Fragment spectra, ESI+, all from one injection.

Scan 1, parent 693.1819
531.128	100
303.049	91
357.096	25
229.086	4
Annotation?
Likely formula C35H32O15 ([M+H]+, ion C35H33O15+). Estimated probability 0.86. Observed at 6.5 min.
Peaks:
m/z 229.086 C14H13O3+
m/z 303.049 C15H11O7+
m/z 531.128 C29H23O10+ (loss of C6H10O5)

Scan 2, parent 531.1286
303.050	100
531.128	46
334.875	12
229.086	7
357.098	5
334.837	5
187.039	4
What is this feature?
Tentative formulas, best first: C29H23O10+, score 0.59. Top candidate: [M+H]+ of C29H22O10. Under C29H23O10+: assigned ions: 357.098 C19H17O7+, 303.050 C15H11O7+, 229.086 C14H13O3+, 187.039 C11H7O3+. Observed at 6.5 min.

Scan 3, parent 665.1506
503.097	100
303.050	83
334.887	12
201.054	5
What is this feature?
Tentative formulas, best first: C33H29O15+, score 0.87. Top candidate: [M+H]+ of C33H28O15. Under C33H29O15+: main product ions: 503.097 C27H19O10+, 303.050 C15H11O7+, 201.054 C12H9O3+. Mass differences fit C6H10O5 to 503.097. Observed at 6.4 min.

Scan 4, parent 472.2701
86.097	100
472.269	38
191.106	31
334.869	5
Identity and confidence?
Likely formula C27H37NO6 ([M+H]+, ion C27H38NO6+). This scan alone may not settle the call. Estimated probability 0.89. Observed at 6.3 min.
Peaks:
m/z 86.097 C5H12N+
m/z 191.106 C12H15O2+
m/z 472.269 C27H38NO6+ (precursor)

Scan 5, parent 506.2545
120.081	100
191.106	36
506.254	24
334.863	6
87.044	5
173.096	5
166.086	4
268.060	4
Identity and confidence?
Best ion formula, uncertain: C30H36NO6+. This scan alone may not settle the call. Estimated probability 0.69. Observed at 6.4 min.
Possible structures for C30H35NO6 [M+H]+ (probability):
CC(C)(c1ccc(OCC(O)CNC(Cc2ccccc2)C(=O)O)cc1)c1ccc(OCC2CO2)cc1 (in silico) 0.10
something else 0.90
Peaks:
m/z 87.044 C4H7O2+
m/z 120.081 C8H10N+
m/z 166.086 C9H12NO2+
m/z 173.096 C12H13O+
m/z 191.106 C12H15O2+
m/z 268.060 C15H10NO4+
m/z 506.254 C30H36NO6+ (precursor)

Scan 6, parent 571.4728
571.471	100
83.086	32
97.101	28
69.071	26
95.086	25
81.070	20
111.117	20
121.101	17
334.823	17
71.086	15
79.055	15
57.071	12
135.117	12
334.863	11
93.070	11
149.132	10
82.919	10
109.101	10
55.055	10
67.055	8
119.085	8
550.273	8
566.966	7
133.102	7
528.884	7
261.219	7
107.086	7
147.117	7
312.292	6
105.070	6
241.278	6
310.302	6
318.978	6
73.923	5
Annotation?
Best ion formula, uncertain: C37H63O4+. Observed at 6.6 min.
Peaks:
m/z 55.055 C4H7+
m/z 57.071 C4H9+
m/z 67.055 C5H7+
m/z 69.071 C5H9+
m/z 71.086 C5H11+
m/z 79.055 C6H7+
m/z 81.070 C6H9+
m/z 83.086 C6H11+
m/z 93.070 C7H9+
m/z 95.086 C7H11+
m/z 97.101 C7H13+
m/z 105.070 C8H9+
m/z 107.086 C8H11+
m/z 109.101 C8H13+
m/z 111.117 C8H15+
m/z 119.085 C9H11+
m/z 121.101 C9H13+
m/z 133.102 C10H13+
m/z 135.117 C10H15+
m/z 147.117 C11H15+
m/z 149.132 C11H17+
m/z 571.471 C37H63O4+ (precursor)

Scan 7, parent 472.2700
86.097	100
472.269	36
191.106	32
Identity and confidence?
The ion is C27H38NO6+. This scan alone may not settle the call. Estimated probability 0.96. Observed at 6.3 min.
Peaks:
m/z 86.097 C5H12N+
m/z 191.106 C12H15O2+
m/z 472.269 C27H38NO6+ (precursor)

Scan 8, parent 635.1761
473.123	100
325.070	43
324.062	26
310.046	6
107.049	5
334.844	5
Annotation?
Best ion formula, uncertain: C33H31O13+. Another ion of the same compound would help confirm this. Estimated probability 0.55. Observed at 6.6 min.
Peaks:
m/z 107.049 C7H7O+
m/z 324.062 C18H12O6+•
m/z 473.123 C27H21O8+ (loss of C6H10O5)

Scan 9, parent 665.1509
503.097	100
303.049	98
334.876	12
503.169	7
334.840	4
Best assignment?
Tentative formulas, best first: C33H29O15+, score 0.63. Top candidate: [M+H]+ of C33H28O15. Under C33H29O15+: peaks explained: 503.169 C29H27O8+, 503.097 C27H19O10+, 303.049 C15H11O7+. Observed at 6.4 min.

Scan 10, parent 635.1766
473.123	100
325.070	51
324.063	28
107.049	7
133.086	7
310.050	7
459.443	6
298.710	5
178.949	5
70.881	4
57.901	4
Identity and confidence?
Tentative formulas, best first: C31H33ClN2NaO9+, score 0.12. Mass differences fit C6H10O5 to 473.123. Fragments with one fitting formula: 133.086 C6H13O3+, 107.049 C7H7O+. Observed at 6.4 min.

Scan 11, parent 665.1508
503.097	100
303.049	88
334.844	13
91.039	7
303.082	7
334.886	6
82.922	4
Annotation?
Mass differences fit C6H10O5 to 503.097. Fragments with one fitting formula: 91.039 C3H7O3+. Observed at 6.4 min.

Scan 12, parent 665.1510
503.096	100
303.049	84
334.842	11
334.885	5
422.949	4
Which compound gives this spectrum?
Tentative formulas, best first: C25H35N2O15P2+, score 0.09. Observed at 6.4 min.

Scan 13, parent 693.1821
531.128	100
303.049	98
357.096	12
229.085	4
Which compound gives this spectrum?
Likely formula C35H32O15 ([M+H]+, ion C35H33O15+). Estimated probability 0.86. Observed at 6.5 min.
Peaks:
m/z 229.085 C14H13O3+
m/z 303.049 C15H11O7+
m/z 531.128 C29H23O10+ (loss of C6H10O5)

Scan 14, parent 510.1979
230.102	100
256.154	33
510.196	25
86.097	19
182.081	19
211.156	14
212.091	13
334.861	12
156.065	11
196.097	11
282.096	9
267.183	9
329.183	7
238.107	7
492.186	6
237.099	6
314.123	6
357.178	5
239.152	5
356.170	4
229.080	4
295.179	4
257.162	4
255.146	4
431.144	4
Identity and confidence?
Fragments with one fitting formula: 156.065 C7H10NO3+, 86.097 C5H12N+. Often a marker: 86.097 (leucine or isoleucine immonium); isomers are possible. Observed at 6.3 min.

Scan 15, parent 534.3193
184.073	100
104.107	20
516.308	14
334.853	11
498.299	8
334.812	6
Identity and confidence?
Probably PC 18:2, C26H48NO8P, as [M+H]+. Estimated probability 0.89. Observed at 6.4 min.
Peaks:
m/z 104.107 C5H14NO+
m/z 184.073 C5H15NO4P+
m/z 498.299 C26H45NO6P+ (loss of 2 H2O)
m/z 516.308 C26H47NO7P+ (loss of H2O)

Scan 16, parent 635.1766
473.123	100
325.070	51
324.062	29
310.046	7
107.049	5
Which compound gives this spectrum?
Tentative formulas, best first: C31H33ClN2NaO9+, score 0.11. Fragments with one fitting formula: 107.049 C7H7O+. Observed at 6.4 min.

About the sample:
Organism or sample type: Cypripedium reginae
Acquired on: Orbitrap Fusion
This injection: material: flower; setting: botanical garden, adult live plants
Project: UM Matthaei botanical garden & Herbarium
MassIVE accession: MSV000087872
